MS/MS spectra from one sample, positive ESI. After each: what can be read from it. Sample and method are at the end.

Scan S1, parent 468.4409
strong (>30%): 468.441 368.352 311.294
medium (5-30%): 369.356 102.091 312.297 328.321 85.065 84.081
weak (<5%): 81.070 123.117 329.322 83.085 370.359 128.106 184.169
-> [M+H]+ of C29H57NO3; a weak lead is CCCCCCCCCCCCCCCCCC(=O)OCCN1C(C)(C)CC(O)CC1(C)C or something close to it. Observed at 387 s.
Annotated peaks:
- m/z 468.441 C29H58NO3+ precursor
- m/z 368.352 C23H46NO2+
- m/z 328.321 C20H42NO2+
- m/z 311.294 C20H39O2+
- m/z 123.117 C9H15+
- m/z 102.091 C5H12NO+
- m/z 85.065 C5H9O+
- m/z 84.081 C5H10N+
- m/z 81.070 C6H9+
Ranked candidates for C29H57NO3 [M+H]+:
- CCCCCCCCCCCCCCCCCC(=O)OCCN1C(C)(C)CC(O)CC1(C)C: 0.62
- other: 0.38

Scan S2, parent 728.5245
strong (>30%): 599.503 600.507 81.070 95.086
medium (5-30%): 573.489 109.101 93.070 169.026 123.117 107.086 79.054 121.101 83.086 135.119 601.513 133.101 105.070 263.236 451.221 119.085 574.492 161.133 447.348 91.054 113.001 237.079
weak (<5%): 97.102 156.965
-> [M+NH4]+ of C40H71O8P; probably CCCCCC=CCC=CCCCCCCCC(=O)OCC(COP(=O)(O)OC)OC(=O)CCCCCCCC=CCC=CCCCCC or a near isomer. Observed at 388 s.
Annotated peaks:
- m/z 599.503 C39H67O4+
- m/z 573.489 C37H65O4+
- m/z 447.348 C28H47O4+
- m/z 263.236 C18H31O+
- m/z 169.026 C4H10O5P+
- m/z 161.133 C12H17+
- m/z 133.101 C10H13+
- m/z 123.117 C9H15+
- m/z 121.101 C9H13+
- m/z 119.085 C9H11+
- m/z 109.101 C8H13+
- m/z 107.086 C8H11+
- m/z 105.070 C8H9+
- m/z 97.102 C7H13+
- m/z 95.086 C7H11+
- m/z 93.070 C7H9+
- m/z 91.054 C7H7+
- m/z 83.086 C6H11+
- m/z 81.070 C6H9+
- m/z 79.054 C6H7+
Ranked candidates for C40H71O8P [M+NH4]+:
- CCCCCC=CCC=CCCCCCCCC(=O)OCC(COP(=O)(O)OC)OC(=O)CCCCCCCC=CCC=CCCCCC: 0.72
- CCC=CCC=CCC=CCCCCCCCCCC(=O)OC(COC(=O)CCCCCCCC=CCCCCCC)COP(=O)(O)OC: 0.03
- other: 0.25

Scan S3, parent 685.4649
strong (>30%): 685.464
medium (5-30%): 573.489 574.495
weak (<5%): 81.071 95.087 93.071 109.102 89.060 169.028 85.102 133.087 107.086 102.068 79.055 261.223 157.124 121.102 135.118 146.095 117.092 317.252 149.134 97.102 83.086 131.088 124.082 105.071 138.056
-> Fragments with one fitting formula: 109.102 C8H13+, 107.086 C8H11+, 97.102 C7H13+, 89.060 C4H9O2+, 83.086 C6H11+, 79.055 C6H7+. Commonly read as 89.060 (polyethylene glycol unit), though other structures fit. Observed at 389 s.

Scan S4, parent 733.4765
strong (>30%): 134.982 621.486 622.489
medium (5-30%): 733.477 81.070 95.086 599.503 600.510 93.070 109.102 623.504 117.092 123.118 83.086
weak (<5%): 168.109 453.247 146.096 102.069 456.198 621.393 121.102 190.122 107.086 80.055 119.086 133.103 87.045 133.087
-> [M+Na]+ of C40H71O8P; a weak lead is CCCCCC=CCC=CCCCCCCCC(=O)OCC(COP(=O)(O)OC)OC(=O)CCCCCCCC=CCC=CCCCCC or something close to it. This scan alone may not settle the call. Observed at 389 s.
Annotated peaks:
- m/z 733.477 C40H71NaO8P+ precursor
- m/z 134.982 CH5NaO4P+
- m/z 95.086 C7H11+
- m/z 93.070 C7H9+
- m/z 83.086 C6H11+
- m/z 81.070 C6H9+
Ranked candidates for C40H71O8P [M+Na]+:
- CCCCCC=CCC=CCCCCCCCC(=O)OCC(COP(=O)(O)OC)OC(=O)CCCCCCCC=CCC=CCCCCC: 0.58
- CCC=CCC=CCC=CCCCCCCCCCC(=O)OC(COC(=O)CCCCCCCC=CCCCCCC)COP(=O)(O)OC: 0.03
- other: 0.39

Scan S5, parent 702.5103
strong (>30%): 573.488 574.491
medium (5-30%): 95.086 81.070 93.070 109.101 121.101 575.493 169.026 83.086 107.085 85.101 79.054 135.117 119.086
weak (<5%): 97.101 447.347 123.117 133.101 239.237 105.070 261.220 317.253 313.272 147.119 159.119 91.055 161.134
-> Ion formula probably C38H73NO8P+. Observed at 391 s.
Annotated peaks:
- m/z 573.488 C37H65O4+
- m/z 447.347 C28H47O4+
- m/z 169.026 C4H10O5P+
- m/z 135.117 C10H15+
- m/z 123.117 C9H15+
- m/z 121.101 C9H13+
- m/z 119.086 C9H11+
- m/z 109.101 C8H13+
- m/z 107.085 C8H11+
- m/z 97.101 C7H13+
- m/z 95.086 C7H11+
- m/z 93.070 C7H9+
- m/z 85.101 C6H13+
- m/z 83.086 C6H11+
- m/z 81.070 C6H9+
- m/z 79.054 C6H7+
Ranked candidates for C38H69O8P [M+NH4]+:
- CCC=CCC=CCC=CCCCCCCCC(=O)OC(COC(=O)CCCCCCCCCCCCCCC)COP(=O)(O)OC: 0.13
- other: 0.87

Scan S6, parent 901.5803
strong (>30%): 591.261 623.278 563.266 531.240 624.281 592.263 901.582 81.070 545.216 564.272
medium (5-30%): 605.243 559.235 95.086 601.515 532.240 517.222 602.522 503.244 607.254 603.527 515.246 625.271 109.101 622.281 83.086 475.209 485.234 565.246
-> Ion formula probably C56H77N4O6+. This scan alone may not settle the call. Observed at 392 s.
Annotated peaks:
- m/z 901.582 C56H77N4O6+ precursor
- m/z 622.281 C36H38N4O6+•
- m/z 607.254 C35H35N4O6+
- m/z 603.527 C41H67N2O+
- m/z 591.261 C35H35N4O5+
- m/z 565.246 C33H33N4O5+
- m/z 563.266 C34H35N4O4+
- m/z 559.235 C34H31N4O4+
- m/z 545.216 C33H29N4O4+
- m/z 531.240 C33H31N4O3+
- m/z 517.222 C32H29N4O3+
- m/z 515.246 C33H31N4O2+
- m/z 109.101 C8H13+
- m/z 95.086 C7H11+
- m/z 83.086 C6H11+
- m/z 81.070 C6H9+
Ranked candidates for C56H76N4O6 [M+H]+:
- C=CC1=C(C)C2=NC1=CC1=NC(=CC3=C(C)C4=C(O)C(OC)(C(=O)OC)C(=C5NC(=C2)C(C)C5CCC(=O)OCC=C(C)CCCC(C)CCCC(C)CCCC(C)C)C4=N3)C(CC)=C1C: 0.12
- other: 0.88

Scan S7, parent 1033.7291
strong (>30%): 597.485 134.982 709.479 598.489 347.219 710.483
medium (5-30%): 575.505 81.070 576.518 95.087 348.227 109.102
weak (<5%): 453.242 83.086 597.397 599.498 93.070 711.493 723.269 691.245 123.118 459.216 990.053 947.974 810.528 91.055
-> Fragments with one fitting formula: 109.102 C8H13+, 81.070 C6H9+. Observed at 392 s.

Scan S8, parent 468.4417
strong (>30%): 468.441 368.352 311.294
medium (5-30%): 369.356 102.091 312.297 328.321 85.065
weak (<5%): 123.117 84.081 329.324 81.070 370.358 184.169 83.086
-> [M+H]+ of C29H57NO3; a weak lead is CCCCCCCCCCCCCCCCCC(=O)OCCN1C(C)(C)CC(O)CC1(C)C or something close to it. Likely class: Fatty Acyls. Observed at 393 s.
Annotated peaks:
- m/z 468.441 C29H58NO3+ precursor
- m/z 368.352 C23H46NO2+
- m/z 328.321 C20H42NO2+
- m/z 311.294 C20H39O2+
- m/z 123.117 C9H15+
- m/z 102.091 C5H12NO+
- m/z 85.065 C5H9O+
- m/z 84.081 C5H10N+
Ranked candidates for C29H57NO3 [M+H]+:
- CCCCCCCCCCCCCCCCCC(=O)OCCN1C(C)(C)CC(O)CC1(C)C: 0.63
- other: 0.37

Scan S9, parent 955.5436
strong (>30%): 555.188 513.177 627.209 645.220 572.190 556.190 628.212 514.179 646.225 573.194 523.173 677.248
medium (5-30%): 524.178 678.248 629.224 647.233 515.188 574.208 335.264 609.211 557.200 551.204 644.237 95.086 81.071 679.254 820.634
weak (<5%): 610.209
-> Fragments with one fitting formula: 95.086 C7H11+, 81.071 C6H9+. Observed at 394 s.

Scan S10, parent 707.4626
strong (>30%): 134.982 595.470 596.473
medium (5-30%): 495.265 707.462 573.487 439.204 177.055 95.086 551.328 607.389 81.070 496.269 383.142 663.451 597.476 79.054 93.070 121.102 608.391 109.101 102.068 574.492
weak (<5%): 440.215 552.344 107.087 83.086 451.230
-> Ion formula probably C38H69NaO8P+. This scan alone may not settle the call. Observed at 394 s.
Annotated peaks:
- m/z 707.462 C38H69NaO8P+ precursor
- m/z 177.055 C10H9O3+
- m/z 134.982 CH5NaO4P+
- m/z 121.102 C9H13+
- m/z 109.101 C8H13+
- m/z 95.086 C7H11+
- m/z 93.070 C7H9+
- m/z 83.086 C6H11+
- m/z 81.070 C6H9+
- m/z 79.054 C6H7+
Ranked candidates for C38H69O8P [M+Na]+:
- CCC=CCC=CCC=CCCCCCCCC(=O)OC(COC(=O)CCCCCCCCCCCCCCC)COP(=O)(O)OC: 0.12
- CCCC=CCC=CCCCCCCCC(=O)OC(COC(=O)CCCCCCCC=CCCCCCCCC)COP(=O)(O)OC: 0.04
- CCC=CCC=CCC=CCCCCCCCCCC(=O)OC(COC(=O)CCCCCCCCCCCCC)COP(=O)(O)OC: 0.04
- other: 0.80

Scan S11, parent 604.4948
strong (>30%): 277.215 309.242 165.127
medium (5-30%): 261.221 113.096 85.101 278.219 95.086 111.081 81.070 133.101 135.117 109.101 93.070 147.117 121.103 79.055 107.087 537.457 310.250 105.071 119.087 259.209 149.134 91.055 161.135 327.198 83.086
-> Likely formula C37H62O5 ([M+NH4]+, ion C37H66NO5+). Observed at 394 s.
Annotated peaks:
- m/z 537.457 C36H59NO2+•
- m/z 309.242 C19H33O3+
- m/z 277.215 C18H29O2+
- m/z 261.221 C18H29O+
- m/z 165.127 C11H17O+
- m/z 147.117 C11H15+
- m/z 135.117 C10H15+
- m/z 133.101 C10H13+
- m/z 113.096 C7H13O+
- m/z 111.081 C7H11O+
- m/z 109.101 C8H13+
- m/z 95.086 C7H11+
- m/z 93.070 C7H9+
- m/z 91.055 C7H7+
- m/z 85.101 C6H13+
- m/z 83.086 C6H11+
- m/z 81.070 C6H9+
- m/z 79.055 C6H7+

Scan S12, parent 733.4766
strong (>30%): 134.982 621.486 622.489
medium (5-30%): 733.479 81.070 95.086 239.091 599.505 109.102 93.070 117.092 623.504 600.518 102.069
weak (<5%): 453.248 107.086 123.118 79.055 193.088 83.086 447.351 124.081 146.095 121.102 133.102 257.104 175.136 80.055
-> [M+Na]+ of C40H71O8P; a weak lead is CCCCCC=CCC=CCCCCCCCC(=O)OCC(COP(=O)(O)OC)OC(=O)CCCCCCCC=CCC=CCCCCC or something close to it. This scan alone may not settle the call. Observed at 395 s.
Annotated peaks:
- m/z 733.479 C40H71NaO8P+ precursor
- m/z 623.504 C39H68NaO4+
- m/z 599.505 C39H67O4+
- m/z 239.091 C12H15O5+
- m/z 134.982 CH5NaO4P+
- m/z 107.086 C8H11+
- m/z 95.086 C7H11+
- m/z 93.070 C7H9+
- m/z 83.086 C6H11+
- m/z 81.070 C6H9+
- m/z 79.055 C6H7+
Ranked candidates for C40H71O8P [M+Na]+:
- CCCCCC=CCC=CCCCCCCCC(=O)OCC(COP(=O)(O)OC)OC(=O)CCCCCCCC=CCC=CCCCCC: 0.58
- CCC=CCC=CCC=CCCCCCCCCCC(=O)OC(COC(=O)CCCCCCCC=CCCCCCC)COP(=O)(O)OC: 0.03
- other: 0.39

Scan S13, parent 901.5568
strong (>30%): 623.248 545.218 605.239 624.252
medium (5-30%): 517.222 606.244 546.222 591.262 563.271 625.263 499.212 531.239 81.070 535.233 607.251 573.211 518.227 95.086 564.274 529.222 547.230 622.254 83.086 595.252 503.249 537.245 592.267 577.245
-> Fragments with one fitting formula: 95.086 C7H11+, 83.086 C6H11+, 81.070 C6H9+. Observed at 395 s.

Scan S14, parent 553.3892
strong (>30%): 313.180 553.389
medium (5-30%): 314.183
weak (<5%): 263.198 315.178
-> Likely formula C30H58O5S ([M+Na]+, ion C30H58NaO5S+). Observed at 396 s.
Annotated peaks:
- m/z 553.389 C30H58NaO5S+ precursor
- m/z 313.180 C15H30NaO3S+
- m/z 263.198 C15H28NaO2+
Ranked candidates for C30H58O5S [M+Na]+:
- Didodecyl 3,3'-sulphinylbispropionate, CCCCCCCCCCCCOC(=O)CC[S+]([O-])CCC(=O)OCCCCCCCCCCCC: 0.37
- other: 0.63

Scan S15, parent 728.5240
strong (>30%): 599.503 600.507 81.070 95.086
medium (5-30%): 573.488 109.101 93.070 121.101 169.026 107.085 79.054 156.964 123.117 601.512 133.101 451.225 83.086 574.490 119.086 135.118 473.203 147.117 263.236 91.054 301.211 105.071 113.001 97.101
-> [M+NH4]+ of C40H71O8P; probably CCCCCC=CCC=CCCCCCCCC(=O)OCC(COP(=O)(O)OC)OC(=O)CCCCCCCC=CCC=CCCCCC or a near isomer. Observed at 397 s.
Annotated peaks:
- m/z 599.503 C39H67O4+
- m/z 573.488 C37H65O4+
- m/z 263.236 C18H31O+
- m/z 169.026 C4H10O5P+
- m/z 147.117 C11H15+
- m/z 133.101 C10H13+
- m/z 123.117 C9H15+
- m/z 121.101 C9H13+
- m/z 119.086 C9H11+
- m/z 109.101 C8H13+
- m/z 107.085 C8H11+
- m/z 105.071 C8H9+
- m/z 97.101 C7H13+
- m/z 95.086 C7H11+
- m/z 93.070 C7H9+
- m/z 91.054 C7H7+
- m/z 83.086 C6H11+
- m/z 81.070 C6H9+
- m/z 79.054 C6H7+
Ranked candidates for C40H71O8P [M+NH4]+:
- CCCCCC=CCC=CCCCCCCCC(=O)OCC(COP(=O)(O)OC)OC(=O)CCCCCCCC=CCC=CCCCCC: 0.71
- CCC=CCC=CCC=CCCCCCCCCCC(=O)OC(COC(=O)CCCCCCCC=CCCCCCC)COP(=O)(O)OC: 0.03
- other: 0.26

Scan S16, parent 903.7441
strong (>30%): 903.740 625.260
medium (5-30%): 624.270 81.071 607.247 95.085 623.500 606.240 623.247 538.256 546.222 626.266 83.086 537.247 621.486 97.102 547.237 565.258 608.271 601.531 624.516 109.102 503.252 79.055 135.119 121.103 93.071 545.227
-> Ion formula probably C57H100NaO6+. Observed at 398 s.

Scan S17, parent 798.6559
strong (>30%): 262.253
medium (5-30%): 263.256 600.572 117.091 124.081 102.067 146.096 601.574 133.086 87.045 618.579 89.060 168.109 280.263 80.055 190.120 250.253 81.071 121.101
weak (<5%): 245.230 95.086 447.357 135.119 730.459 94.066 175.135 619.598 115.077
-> Fragments with one fitting formula: 146.096 C10H12N+, 133.086 C6H13O3+, 121.101 C9H13+, 117.091 C6H13O2+, 89.060 C4H9O2+. Observed at 398 s.

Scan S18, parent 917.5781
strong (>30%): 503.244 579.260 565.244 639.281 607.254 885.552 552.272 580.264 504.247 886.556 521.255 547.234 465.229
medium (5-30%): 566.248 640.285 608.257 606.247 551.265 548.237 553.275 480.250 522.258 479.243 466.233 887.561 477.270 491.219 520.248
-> Ion formula probably C56H77N4O7+. Observed at 398 s.
Annotated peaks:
- m/z 886.556 C55H74N4O6+•
- m/z 885.552 C55H73N4O6+ (CH4O lost)
- m/z 639.281 C36H39N4O7+
- m/z 607.254 C35H35N4O6+
- m/z 606.247 C37H36NO7+
- m/z 579.260 C34H35N4O5+
- m/z 565.244 C33H33N4O5+
- m/z 551.265 C33H35N4O4+
- m/z 547.234 C33H31N4O4+
- m/z 520.248 C34H34NO4+
- m/z 480.250 C27H34N3O5+
- m/z 477.270 C24H37N4O6+
Ranked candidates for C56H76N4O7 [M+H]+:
- C=Cc1c(C)c2cc3nc(c4c5nc(cc6[nH]c(cc1[nH]2)c(C)c6CC)C(C)=C5C(=O)OC4(OC)C(=O)OC)C(CCC(=O)OCC=C(C)CCCC(C)CCCC(C)CCCC(C)C)C3C: 0.26
- C=Cc1c2[nH]c(c1C)C=C1N=C(C(=C(O)C(=O)OC)C3=NC(=CC4=NC(=C2)C(C)=C4CC)C(C)=C3C(=O)OC)C(CCC(=O)OCC=C(C)CCCC(C)CCCC(C)CCCC(C)C)C1C: 0.04
- other: 0.70

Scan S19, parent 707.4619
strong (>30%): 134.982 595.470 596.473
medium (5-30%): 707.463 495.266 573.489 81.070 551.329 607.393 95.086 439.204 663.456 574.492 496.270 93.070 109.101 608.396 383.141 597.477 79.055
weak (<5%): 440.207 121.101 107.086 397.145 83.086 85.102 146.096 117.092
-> Ion formula probably C38H69NaO8P+. This scan alone may not settle the call. Observed at 400 s.
Annotated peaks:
- m/z 707.463 C38H69NaO8P+ precursor
- m/z 573.489 C37H65O4+
- m/z 134.982 CH5NaO4P+
- m/z 121.101 C9H13+
- m/z 109.101 C8H13+
- m/z 107.086 C8H11+
- m/z 95.086 C7H11+
- m/z 93.070 C7H9+
- m/z 85.102 C6H13+
- m/z 83.086 C6H11+
- m/z 81.070 C6H9+
- m/z 79.055 C6H7+
Ranked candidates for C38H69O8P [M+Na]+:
- CCC=CCC=CCC=CCCCCCCCC(=O)OC(COC(=O)CCCCCCCCCCCCCCC)COP(=O)(O)OC: 0.12
- CCCC=CCC=CCCCCCCCC(=O)OC(COC(=O)CCCCCCCC=CCCCCCCCC)COP(=O)(O)OC: 0.04
- CCC=CCC=CCC=CCCCCCCCCCC(=O)OC(COC(=O)CCCCCCCCCCCCC)COP(=O)(O)OC: 0.04
- other: 0.80

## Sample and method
Organism or sample type: Zea mays with Bacillus subtilis
MS platform: Q-Exactive
Preparation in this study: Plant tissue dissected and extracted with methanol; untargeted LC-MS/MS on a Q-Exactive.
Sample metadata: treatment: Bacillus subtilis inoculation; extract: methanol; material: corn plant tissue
Project: Corn-Bacillus Interaction V
Keywords: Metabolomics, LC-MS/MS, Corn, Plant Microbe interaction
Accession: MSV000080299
